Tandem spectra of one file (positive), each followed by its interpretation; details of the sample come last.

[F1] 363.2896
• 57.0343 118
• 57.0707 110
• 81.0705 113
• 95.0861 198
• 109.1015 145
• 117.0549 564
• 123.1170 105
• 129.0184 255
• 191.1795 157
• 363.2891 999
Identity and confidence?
Small ions: 123.1170 C9H15+, 117.0549 C5H9O3+, 109.1015 C8H13+, 95.0861 C7H11+, 81.0705 C6H9+, 57.0343 C3H5O+. tR 3536 s.

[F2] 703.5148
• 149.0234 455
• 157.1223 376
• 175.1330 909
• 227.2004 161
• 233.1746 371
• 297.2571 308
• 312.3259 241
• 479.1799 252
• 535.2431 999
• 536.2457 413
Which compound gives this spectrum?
Not annotated. tR 3536 s.

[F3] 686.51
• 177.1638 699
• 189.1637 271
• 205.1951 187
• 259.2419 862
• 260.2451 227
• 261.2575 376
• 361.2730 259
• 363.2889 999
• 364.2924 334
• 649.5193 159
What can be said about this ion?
Unknown. tR 3536 s.

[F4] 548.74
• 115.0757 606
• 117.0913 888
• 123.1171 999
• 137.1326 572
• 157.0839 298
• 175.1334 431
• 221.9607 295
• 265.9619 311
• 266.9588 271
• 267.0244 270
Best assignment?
Small ions: 137.1326 C10H17+, 123.1171 C9H15+, 117.0913 C6H13O2+, 115.0757 C6H11O2+. tR 3536 s.

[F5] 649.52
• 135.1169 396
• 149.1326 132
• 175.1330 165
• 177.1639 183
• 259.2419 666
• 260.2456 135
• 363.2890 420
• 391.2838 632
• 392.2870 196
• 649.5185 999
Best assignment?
Small ions: 149.1326 C11H17+, 135.1169 C10H15+. tR 3537 s.

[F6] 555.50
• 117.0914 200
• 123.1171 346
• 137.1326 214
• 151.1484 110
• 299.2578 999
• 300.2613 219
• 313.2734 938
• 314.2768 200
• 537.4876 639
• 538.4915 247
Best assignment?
Small ions: 151.1484 C11H19+, 137.1326 C10H17+, 123.1171 C9H15+, 117.0914 C6H13O2+. tR 3537 s.

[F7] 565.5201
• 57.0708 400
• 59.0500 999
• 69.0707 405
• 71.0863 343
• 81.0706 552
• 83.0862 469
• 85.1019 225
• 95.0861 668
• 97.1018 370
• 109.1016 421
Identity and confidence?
Small ions: 109.1016 C8H13+, 97.1018 C7H13+, 95.0861 C7H11+, 85.1019 C6H13+, 83.0862 C6H11+, 81.0706 C6H9+, 71.0863 C5H11+, 69.0707 C5H9+. tR 3538 s.

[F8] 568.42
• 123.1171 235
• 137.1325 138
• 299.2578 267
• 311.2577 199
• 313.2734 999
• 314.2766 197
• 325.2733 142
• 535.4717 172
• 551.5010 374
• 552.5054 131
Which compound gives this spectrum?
Small ions: 137.1325 C10H17+, 123.1171 C9H15+. tR 3538 s.

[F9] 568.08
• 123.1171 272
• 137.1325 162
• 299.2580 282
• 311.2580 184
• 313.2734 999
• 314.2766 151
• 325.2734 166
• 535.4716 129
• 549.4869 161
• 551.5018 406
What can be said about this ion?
Small ions: 137.1325 C10H17+, 123.1171 C9H15+. tR 3539 s.

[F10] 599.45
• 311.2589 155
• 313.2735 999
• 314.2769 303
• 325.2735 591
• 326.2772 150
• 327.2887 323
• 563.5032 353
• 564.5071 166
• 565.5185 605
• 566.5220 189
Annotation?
No confident match or formula. tR 3539 s.

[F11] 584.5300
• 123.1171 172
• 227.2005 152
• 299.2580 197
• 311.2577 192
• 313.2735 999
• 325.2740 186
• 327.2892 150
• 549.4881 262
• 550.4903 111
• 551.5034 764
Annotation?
Small ions: 123.1171 C9H15+. tR 3540 s.

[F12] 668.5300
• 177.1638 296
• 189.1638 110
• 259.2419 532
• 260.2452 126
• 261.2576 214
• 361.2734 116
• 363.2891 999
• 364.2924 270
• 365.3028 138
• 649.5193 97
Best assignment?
Unassigned. tR 3541 s.

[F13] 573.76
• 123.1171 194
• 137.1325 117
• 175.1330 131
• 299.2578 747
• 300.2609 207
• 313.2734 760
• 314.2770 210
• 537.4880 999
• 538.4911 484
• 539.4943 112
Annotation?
Small ions: 137.1325 C10H17+, 123.1171 C9H15+. tR 3541 s.

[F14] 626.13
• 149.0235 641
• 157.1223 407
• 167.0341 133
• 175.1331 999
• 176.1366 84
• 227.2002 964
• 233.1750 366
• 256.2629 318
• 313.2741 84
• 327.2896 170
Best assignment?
No annotation. tR 3542 s.

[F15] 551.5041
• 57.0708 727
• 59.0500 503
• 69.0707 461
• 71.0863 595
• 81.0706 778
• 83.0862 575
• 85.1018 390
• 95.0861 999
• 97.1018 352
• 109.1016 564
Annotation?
Small ions: 109.1016 C8H13+, 97.1018 C7H13+, 95.0861 C7H11+, 85.1018 C6H13+, 83.0862 C6H11+, 81.0706 C6H9+, 71.0863 C5H11+, 69.0707 C5H9+, 59.0500 C3H7O+. tR 3542 s.

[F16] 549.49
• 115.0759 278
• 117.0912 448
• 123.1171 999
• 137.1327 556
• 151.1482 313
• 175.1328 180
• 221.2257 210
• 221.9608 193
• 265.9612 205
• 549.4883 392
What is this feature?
Small ions: 151.1482 C11H19+, 137.1327 C10H17+, 123.1171 C9H15+, 117.0912 C6H13O2+, 115.0759 C6H11O2+. tR 3543 s.

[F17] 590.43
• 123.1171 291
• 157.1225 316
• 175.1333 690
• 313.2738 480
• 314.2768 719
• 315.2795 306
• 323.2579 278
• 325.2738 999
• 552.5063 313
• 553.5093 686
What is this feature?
Small ions: 123.1171 C9H15+. tR 3543 s.

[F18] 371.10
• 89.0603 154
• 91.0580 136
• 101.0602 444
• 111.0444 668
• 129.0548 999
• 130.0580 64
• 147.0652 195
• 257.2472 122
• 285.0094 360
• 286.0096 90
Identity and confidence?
Small ions: 129.0548 C6H9O3+, 111.0444 C6H7O2+, 101.0602 C5H9O2+, 89.0603 C4H9O2+. tR 3544 s.

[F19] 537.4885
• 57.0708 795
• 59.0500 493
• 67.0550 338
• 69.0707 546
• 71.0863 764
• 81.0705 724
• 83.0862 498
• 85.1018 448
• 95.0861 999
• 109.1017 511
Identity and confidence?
Small ions: 109.1017 C8H13+, 95.0861 C7H11+, 85.1018 C6H13+, 83.0862 C6H11+, 81.0705 C6H9+, 71.0863 C5H11+, 69.0707 C5H9+, 67.0550 C5H7+. tR 3545 s.

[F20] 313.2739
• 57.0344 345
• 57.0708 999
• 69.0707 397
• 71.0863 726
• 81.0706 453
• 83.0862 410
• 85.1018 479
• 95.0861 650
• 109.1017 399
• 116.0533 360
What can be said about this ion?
Small ions: 109.1017 C8H13+, 95.0861 C7H11+, 85.1018 C6H13+, 83.0862 C6H11+, 81.0706 C6H9+, 71.0863 C5H11+, 69.0707 C5H9+. tR 3546 s.

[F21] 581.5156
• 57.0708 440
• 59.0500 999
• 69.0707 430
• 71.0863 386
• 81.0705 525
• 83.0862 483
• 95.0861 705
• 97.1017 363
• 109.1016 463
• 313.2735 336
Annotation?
Small ions: 109.1016 C8H13+, 97.1017 C7H13+, 95.0861 C7H11+, 83.0862 C6H11+, 81.0705 C6H9+, 71.0863 C5H11+, 69.0707 C5H9+, 59.0500 C3H7O+. tR 3547 s.

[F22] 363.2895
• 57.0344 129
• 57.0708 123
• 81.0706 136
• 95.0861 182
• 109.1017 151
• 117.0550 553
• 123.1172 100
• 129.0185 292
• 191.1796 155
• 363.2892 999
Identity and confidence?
Small ions: 123.1172 C9H15+, 117.0550 C5H9O3+, 109.1017 C8H13+, 95.0861 C7H11+, 81.0706 C6H9+. tR 3547 s.

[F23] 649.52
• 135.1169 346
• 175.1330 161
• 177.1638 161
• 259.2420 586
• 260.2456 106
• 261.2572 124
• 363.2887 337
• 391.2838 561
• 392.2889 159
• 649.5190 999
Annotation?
Small ions: 135.1169 C10H15+. tR 3548 s.

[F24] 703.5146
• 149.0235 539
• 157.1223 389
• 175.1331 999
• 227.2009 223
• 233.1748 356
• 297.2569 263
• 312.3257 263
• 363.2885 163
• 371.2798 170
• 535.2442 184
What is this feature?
Unknown. tR 3548 s.

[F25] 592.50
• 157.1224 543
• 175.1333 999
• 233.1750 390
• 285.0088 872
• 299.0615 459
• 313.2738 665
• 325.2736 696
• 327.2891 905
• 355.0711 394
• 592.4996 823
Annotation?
No annotation. tR 3548 s.

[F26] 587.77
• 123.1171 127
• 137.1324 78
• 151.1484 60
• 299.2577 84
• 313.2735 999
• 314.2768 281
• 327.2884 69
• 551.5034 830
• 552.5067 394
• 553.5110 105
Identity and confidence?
Small ions: 151.1484 C11H19+, 123.1171 C9H15+. tR 3549 s.

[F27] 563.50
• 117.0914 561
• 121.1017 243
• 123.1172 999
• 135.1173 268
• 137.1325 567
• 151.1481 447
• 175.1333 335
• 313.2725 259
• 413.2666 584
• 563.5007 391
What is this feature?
Small ions: 137.1325 C10H17+, 135.1173 C10H15+, 123.1172 C9H15+, 121.1017 C9H13+, 117.0914 C6H13O2+. tR 3551 s.

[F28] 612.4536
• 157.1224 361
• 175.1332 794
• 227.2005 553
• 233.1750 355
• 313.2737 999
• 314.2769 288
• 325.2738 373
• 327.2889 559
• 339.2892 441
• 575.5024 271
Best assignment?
Not annotated. tR 3551 s.

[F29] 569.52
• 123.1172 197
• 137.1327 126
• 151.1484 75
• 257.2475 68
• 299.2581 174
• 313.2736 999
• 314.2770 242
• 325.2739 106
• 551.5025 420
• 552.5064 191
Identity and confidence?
Small ions: 151.1484 C11H19+, 137.1327 C10H17+, 123.1172 C9H15+. tR 3552 s.

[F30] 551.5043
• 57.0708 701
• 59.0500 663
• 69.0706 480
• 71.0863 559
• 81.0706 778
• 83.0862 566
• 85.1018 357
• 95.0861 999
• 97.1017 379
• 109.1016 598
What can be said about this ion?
Small ions: 109.1016 C8H13+, 97.1017 C7H13+, 95.0861 C7H11+, 85.1018 C6H13+, 83.0862 C6H11+, 81.0706 C6H9+, 71.0863 C5H11+, 69.0706 C5H9+. tR 3553 s.

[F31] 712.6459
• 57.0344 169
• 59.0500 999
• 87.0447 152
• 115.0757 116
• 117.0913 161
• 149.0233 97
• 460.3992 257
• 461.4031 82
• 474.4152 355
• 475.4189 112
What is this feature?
Small ions: 117.0913 C6H13O2+, 115.0757 C6H11O2+, 87.0447 C4H7O2+, 59.0500 C3H7O+. tR 3553 s.

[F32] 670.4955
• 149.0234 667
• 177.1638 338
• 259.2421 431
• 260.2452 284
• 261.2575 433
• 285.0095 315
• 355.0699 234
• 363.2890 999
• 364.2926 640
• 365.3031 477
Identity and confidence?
Unknown. tR 3553 s.

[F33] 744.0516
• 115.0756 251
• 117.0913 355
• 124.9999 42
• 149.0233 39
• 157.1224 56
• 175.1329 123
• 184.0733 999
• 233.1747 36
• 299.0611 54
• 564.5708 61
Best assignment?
Small ions: 117.0913 C6H13O2+, 115.0756 C6H11O2+. tR 3554 s.

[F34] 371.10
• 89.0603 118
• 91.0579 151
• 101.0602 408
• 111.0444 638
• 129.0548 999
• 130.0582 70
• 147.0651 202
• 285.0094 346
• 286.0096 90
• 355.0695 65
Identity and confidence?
Small ions: 129.0548 C6H9O3+, 111.0444 C6H7O2+, 101.0602 C5H9O2+, 89.0603 C4H9O2+. tR 3555 s.

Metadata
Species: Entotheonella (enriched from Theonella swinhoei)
Mass spectrometer: Q Exactive
Data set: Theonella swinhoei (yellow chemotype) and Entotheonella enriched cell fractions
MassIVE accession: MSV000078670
